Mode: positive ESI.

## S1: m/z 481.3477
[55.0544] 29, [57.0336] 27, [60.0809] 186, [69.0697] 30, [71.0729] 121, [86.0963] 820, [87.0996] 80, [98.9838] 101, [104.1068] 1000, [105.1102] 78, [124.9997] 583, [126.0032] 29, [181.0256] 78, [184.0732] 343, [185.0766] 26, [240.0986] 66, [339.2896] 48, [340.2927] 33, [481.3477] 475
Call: A weak lead: LPC O-16:1, C24H50NO6P, [M+H]+. What was isolated is the M+1 isotope of that ion. Retention 7.8 min.

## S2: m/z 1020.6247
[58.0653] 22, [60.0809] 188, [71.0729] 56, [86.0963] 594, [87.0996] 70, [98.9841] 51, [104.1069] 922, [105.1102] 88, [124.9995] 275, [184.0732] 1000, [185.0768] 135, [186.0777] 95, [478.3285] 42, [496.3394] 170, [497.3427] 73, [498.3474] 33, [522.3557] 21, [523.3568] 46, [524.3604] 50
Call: By mass alone: 104.1069 C5H14NO+, 86.0963 C5H12N+, 60.0809 C3H10N+. Possible markers: 104.1069 (choline). Formula: undetermined. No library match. Retention 7.6 min.

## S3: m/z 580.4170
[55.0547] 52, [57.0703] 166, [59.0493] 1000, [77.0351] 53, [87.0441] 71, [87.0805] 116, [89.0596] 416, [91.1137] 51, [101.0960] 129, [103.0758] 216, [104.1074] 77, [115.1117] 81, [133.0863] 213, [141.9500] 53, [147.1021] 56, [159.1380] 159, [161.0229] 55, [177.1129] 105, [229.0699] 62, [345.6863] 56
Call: By mass alone: 159.1380 C9H19O2+, 133.0863 C6H13O3+, 115.1117 C7H15O+, 104.1074 C5H14NO+, 103.0758 C5H11O2+, 101.0960 C6H13O+, 89.0596 C4H9O2+, 87.0805 C5H11O+, 87.0441 C4H7O2+, 59.0493 C3H7O+, 57.0703 C4H9+, 55.0547 C4H7+. Possible markers: 133.0863 (polyethylene glycol unit), 89.0596 (polyethylene glycol unit). Formula: undetermined. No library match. Retention 7.6 min.

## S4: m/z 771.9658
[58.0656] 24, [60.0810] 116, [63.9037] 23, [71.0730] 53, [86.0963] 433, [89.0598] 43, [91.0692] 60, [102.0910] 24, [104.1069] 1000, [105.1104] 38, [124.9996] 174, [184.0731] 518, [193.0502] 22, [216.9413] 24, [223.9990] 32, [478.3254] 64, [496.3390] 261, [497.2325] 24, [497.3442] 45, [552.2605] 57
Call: By mass alone: 104.1069 C5H14NO+, 86.0963 C5H12N+, 60.0810 C3H10N+. Possible markers: 104.1069 (choline). Formula: undetermined. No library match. Retention 7.6 min.

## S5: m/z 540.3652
[57.0337] 20, [60.0809] 171 C3H10N+, [71.0728] 70, [86.0963] 487 C5H12N+, [98.9841] 40, [104.1069] 1000 C5H14NO+, [124.9997] 276 C2H6O4P+, [184.0732] 580 C5H15NO4P+, [522.3541] 50 C26H53NO7P+ (loss of H2O), [540.3653] 315 C26H55NO8P+ (precursor)
Call: Likely formula C26H54NO8P ([M+H]+, ion C26H55NO8P+). Class: Glycerophospholipids. Retention 7.7 min.

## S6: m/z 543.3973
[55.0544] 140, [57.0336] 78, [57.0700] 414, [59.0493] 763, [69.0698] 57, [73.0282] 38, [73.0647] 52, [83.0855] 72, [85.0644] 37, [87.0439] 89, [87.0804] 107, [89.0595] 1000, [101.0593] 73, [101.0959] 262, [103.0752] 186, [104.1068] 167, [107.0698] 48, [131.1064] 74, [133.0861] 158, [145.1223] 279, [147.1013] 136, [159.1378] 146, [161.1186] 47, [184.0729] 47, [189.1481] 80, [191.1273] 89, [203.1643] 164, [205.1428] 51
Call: By mass alone: 159.1378 C9H19O2+, 147.1013 C7H15O3+, 145.1223 C8H17O2+, 133.0861 C6H13O3+, 131.1064 C7H15O2+, 104.1068 C5H14NO+, 103.0752 C5H11O2+, 101.0959 C6H13O+, 101.0593 C5H9O2+, 89.0595 C4H9O2+, 87.0804 C5H11O+, 87.0439 C4H7O2+, 83.0855 C6H11+, 73.0647 C4H9O+, 69.0698 C5H9+, 59.0493 C3H7O+, 57.0700 C4H9+, 57.0336 C3H5O+, 55.0544 C4H7+. Possible markers: 133.0861 (polyethylene glycol unit), 104.1068 (choline), 89.0595 (polyethylene glycol unit). Formula: undetermined. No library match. Retention 7.8 min.

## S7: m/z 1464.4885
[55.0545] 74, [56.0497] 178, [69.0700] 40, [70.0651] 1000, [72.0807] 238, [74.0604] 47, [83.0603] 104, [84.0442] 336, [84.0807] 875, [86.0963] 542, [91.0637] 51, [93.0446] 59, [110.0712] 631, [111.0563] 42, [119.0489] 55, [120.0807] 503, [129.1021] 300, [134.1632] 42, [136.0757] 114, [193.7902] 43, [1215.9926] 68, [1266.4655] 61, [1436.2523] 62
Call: By mass alone: 136.0757 C8H10NO+, 129.1021 C6H13N2O+, 120.0807 C8H10N+, 110.0712 C5H8N3+, 93.0446 C5H5N2+, 86.0963 C5H12N+, 84.0807 C5H10N+, 84.0442 C4H6NO+, 83.0603 C4H7N2+, 72.0807 C4H10N+, 70.0651 C4H8N+, 56.0497 C3H6N+, 55.0545 C4H7+. Possible markers: 120.0807 (phenylalanine immonium), 110.0712 (histidine immonium), 86.0963 (leucine or isoleucine immonium). Formula: undetermined. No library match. Retention 7.7 min.

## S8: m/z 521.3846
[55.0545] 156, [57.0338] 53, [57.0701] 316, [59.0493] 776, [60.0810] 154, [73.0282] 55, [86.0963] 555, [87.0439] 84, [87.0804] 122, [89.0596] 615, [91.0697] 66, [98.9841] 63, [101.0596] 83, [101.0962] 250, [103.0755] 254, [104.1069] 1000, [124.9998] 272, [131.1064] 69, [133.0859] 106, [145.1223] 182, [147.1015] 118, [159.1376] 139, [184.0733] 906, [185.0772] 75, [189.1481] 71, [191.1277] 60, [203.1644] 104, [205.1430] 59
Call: By mass alone: 159.1376 C9H19O2+, 147.1015 C7H15O3+, 145.1223 C8H17O2+, 133.0859 C6H13O3+, 131.1064 C7H15O2+, 104.1069 C5H14NO+, 103.0755 C5H11O2+, 101.0962 C6H13O+, 101.0596 C5H9O2+, 89.0596 C4H9O2+, 87.0804 C5H11O+, 87.0439 C4H7O2+, 86.0963 C5H12N+, 73.0282 C3H5O2+, 60.0810 C3H10N+, 59.0493 C3H7O+, 57.0701 C4H9+, 57.0338 C3H5O+, 55.0545 C4H7+. Possible markers: 104.1069 (choline), 89.0596 (polyethylene glycol unit). Formula: undetermined. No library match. Retention 7.8 min.

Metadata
Organism: Mus musculus
Instrument: Q Exactive
Extract: 70% methanol
Material: blood serum
Genotype: wild type
Data set: BAAT knockout mouse metabolome
